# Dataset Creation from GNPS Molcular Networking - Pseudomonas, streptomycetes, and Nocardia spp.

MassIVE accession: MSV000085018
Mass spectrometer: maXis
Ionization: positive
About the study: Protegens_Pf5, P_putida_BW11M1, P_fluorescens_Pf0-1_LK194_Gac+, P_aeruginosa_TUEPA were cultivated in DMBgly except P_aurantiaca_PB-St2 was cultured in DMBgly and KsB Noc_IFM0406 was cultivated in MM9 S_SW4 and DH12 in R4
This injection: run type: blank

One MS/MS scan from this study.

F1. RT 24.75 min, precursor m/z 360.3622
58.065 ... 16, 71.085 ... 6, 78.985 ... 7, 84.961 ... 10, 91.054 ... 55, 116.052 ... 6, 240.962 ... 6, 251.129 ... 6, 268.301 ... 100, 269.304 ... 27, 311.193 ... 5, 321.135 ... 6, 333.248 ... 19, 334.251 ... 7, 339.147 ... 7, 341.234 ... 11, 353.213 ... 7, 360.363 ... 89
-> Tentatively Cetalkonium, CCCCCCCCCCCCCCCC[N+](C)(C)Cc1ccccc1 or a related isomer (C25H46N, [M]+). Likely class: Benzene and substituted derivatives.
Candidates for C25H46N [M]+, with the chance of each: Cetalkonium, CCCCCCCCCCCCCCCC[N+](C)(C)Cc1ccccc1: 0.61; benzyl-decyl-heptyl-methylazanium, CCCCCCCCCC[N+](C)(CCCCCCC)Cc1ccccc1: 0.11; something else: 0.28
Peak assignments: 58.065 C3H8N+; 71.085 C5H11+; 91.054 C7H7+; 268.301 C18H38N+ (C7H8 lost); 360.363 C25H46N+ precursor
